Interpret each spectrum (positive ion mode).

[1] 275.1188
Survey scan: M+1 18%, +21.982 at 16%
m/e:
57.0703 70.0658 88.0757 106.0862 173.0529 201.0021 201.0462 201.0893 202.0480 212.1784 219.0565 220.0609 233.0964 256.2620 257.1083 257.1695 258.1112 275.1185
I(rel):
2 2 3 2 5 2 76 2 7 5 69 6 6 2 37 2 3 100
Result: Ranked ion formulas (unconfirmed): C16H20O2P+ (49% of fragment height). Top candidate: [M+H]+ of C16H19O2P. Neutral losses: H2O to 257.1083, C4H8 to 219.0565. Observed at 7.2 min. Energy setting: 40.

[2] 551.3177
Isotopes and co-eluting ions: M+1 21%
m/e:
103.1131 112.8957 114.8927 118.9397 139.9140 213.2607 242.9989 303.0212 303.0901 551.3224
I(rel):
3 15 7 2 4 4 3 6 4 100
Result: Ion formula C25H52KO10+; adduct and structure open. This ion alone may not settle the call. Observed at 7.2 min. Energy setting: 40.

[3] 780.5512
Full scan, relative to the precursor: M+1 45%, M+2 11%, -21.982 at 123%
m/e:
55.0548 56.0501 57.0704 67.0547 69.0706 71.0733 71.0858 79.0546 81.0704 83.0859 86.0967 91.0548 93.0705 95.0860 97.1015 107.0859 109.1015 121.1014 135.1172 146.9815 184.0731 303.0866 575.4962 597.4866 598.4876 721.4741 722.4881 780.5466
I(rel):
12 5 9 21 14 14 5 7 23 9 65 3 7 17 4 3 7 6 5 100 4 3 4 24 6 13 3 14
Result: C42H80NNaO8P+; most likely C42H80NO8P as [M+Na]+. No structure assigned. (p = 0.90). Observed at 7.2 min. Energy setting: 40.

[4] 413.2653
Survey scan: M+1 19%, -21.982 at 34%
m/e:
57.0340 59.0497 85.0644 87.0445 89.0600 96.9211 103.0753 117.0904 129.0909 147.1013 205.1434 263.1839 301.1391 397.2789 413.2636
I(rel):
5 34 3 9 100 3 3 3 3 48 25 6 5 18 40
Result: Ranked ion formulas (unconfirmed): C24H38NaO4+ (68% of fragment height). Low-mass fragments fit 147.1013 C7H15O3+, 89.0600 C4H9O2+, 87.0445 C4H7O2+, 59.0497 C3H7O+, 57.0340 C3H5O+. Commonly read as 89.0600 (polyethylene glycol unit), though other structures fit. Observed at 7.2 min. Energy setting: 40.

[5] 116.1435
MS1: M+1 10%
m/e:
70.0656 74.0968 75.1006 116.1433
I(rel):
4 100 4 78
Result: C7H18N+; most likely C7H17N as [M+H]+. No structure assigned. (p = 0.89). Observed at 7.2 min. Energy setting: 40.
Possible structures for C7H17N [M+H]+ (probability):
  Butylisopropylamine, CCCCNC(C)C (17%)
  methanidyl(dipropyl)azanium, [CH2-][NH+](CCC)CCC (3%)
  not listed (80%)

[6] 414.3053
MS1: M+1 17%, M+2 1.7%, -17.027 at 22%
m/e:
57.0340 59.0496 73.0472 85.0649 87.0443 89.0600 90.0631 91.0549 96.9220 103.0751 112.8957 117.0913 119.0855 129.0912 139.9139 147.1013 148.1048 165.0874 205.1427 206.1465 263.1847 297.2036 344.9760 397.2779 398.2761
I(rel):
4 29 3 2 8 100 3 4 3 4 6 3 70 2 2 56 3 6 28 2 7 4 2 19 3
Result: C19H44NO8+; most likely C19H40O8 as [M+NH4]+. No structure assigned. (p = 0.77). Observed at 7.2 min. Energy setting: 40.

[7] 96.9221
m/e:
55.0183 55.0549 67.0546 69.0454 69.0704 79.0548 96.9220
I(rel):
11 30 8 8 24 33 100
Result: Unknown. Observed at 7.2 min. Energy setting: 40.

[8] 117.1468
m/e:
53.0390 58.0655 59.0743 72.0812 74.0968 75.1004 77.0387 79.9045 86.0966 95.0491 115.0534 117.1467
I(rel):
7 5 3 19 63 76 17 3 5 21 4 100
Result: Ion formula C7H18N+; adduct and structure open. The selected precursor is its M+1 isotope peak. Observed at 7.2 min. Energy setting: 40.

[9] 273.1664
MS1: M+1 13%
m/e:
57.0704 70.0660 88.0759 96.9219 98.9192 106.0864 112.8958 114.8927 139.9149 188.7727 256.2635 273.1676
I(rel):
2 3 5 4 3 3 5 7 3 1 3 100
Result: Low-mass fragments fit 106.0864 C4H12NO2+, 57.0704 C4H9+. Observed at 7.2 min. Energy setting: 40.

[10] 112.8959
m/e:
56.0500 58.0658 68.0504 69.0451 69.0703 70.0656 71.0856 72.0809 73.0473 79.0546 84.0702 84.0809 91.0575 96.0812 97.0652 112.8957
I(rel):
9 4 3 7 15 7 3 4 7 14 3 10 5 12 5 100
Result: No annotation. Observed at 7.2 min. Energy setting: 40.

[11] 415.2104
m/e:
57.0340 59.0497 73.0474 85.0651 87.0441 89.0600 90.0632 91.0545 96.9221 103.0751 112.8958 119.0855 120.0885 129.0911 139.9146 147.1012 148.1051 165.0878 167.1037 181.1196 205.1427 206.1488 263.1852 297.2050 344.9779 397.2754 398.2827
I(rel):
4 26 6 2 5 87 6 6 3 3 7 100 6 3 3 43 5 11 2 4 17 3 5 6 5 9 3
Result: Tentative composition C24H31O6+. (p = 0.57) The spectrum may be mixed. Observed at 7.2 min. Energy setting: 40.
Possible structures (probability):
  Dimethyldibenzylidene sorbitol, Cc1ccc(C2OC3COC(c4ccc(C)c(C)c4)OC3C(C(O)CO)O2)cc1C as [M+H]+ (6%)
  Schizandrin, COc1cc2c(c(OC)c1OC)-c1c(cc(OC)c(OC)c1OC)CC(C)(O)C(C)C2 as [M+H-H2O]+ (5%)
  not listed (89%)

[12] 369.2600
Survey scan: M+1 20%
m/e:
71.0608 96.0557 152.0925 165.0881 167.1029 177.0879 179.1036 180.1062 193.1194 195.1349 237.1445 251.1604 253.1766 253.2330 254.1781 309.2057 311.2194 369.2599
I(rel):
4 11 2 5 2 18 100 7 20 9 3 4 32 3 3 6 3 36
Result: Ranked ion formulas (unconfirmed): C17H33N6O3+ (69% of fragment height). Low-mass fragments fit 96.0557 C4H6N3+. Observed at 7.2 min. Energy setting: 40.

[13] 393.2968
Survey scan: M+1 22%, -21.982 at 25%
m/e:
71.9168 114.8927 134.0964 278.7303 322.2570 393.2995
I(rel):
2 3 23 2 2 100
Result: Low-mass fragments fit 134.0964 C9H12N+. Observed at 7.2 min. Energy setting: 40.

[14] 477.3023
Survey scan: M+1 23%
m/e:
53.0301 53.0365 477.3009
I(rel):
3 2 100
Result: Ion formula C22H46NaO9+; adduct and structure open. This ion alone may not settle the call. Observed at 7.2 min. Energy setting: 40.

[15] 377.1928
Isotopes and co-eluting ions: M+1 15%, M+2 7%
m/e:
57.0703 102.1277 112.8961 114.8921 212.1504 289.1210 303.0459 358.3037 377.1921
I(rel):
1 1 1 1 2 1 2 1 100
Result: Ion formula C16H34KO7+; adduct and structure open. This ion alone may not settle the call. Observed at 7.2 min. Energy setting: 40.

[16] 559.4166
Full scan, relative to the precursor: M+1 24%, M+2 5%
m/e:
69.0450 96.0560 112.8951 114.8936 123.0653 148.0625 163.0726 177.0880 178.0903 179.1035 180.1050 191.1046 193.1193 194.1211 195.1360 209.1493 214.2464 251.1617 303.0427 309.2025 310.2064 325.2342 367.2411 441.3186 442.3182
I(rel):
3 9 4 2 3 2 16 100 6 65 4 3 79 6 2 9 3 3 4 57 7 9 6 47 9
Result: Ranked ion formulas (unconfirmed): C27H55N6O6+ (80% of fragment height). Top candidate: [M+H]+ of C27H54N6O6. Low-mass fragments fit 96.0560 C4H6N3+. Observed at 7.2 min. Energy setting: 40.

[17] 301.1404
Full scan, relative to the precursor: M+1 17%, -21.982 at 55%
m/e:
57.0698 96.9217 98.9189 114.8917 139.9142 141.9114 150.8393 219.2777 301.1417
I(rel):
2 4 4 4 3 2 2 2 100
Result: Ion formula C16H22NaO4+; adduct and structure open. This ion alone may not settle the call. Observed at 7.2 min. Energy setting: 40.

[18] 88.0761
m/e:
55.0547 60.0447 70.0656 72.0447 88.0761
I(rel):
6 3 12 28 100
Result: C4H10NO+; most likely C4H9NO as [M+H]+. No structure assigned. (p = 0.88) The spectrum may be mixed. Observed at 7.2 min. Energy setting: 40.
Possible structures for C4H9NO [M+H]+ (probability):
  Butyramide, CCCC(N)=O (18%)
  Dimethylacetamide, CC(=O)N(C)C (15%)
  Isobutyramide, CC(C)C(N)=O (6%)
  3-aminobut-3-en-1-ol, C=C(N)CCO (6%)
  not listed (55%)

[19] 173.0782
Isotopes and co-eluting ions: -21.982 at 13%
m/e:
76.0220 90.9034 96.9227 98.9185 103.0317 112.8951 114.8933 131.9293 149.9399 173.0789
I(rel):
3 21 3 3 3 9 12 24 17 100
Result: Reads as inorganic or metal-containing ion. (p = 0.80). Observed at 7.2 min. Energy setting: 40.

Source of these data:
Organism: Homo sapiens
Acquired on: Thermo Orbitrap Exploris 120
Preparation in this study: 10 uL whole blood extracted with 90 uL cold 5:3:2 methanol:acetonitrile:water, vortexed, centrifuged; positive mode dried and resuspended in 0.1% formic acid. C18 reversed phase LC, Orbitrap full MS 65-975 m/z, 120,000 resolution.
Method: positive ion mode, C18
Material: whole blood
Sample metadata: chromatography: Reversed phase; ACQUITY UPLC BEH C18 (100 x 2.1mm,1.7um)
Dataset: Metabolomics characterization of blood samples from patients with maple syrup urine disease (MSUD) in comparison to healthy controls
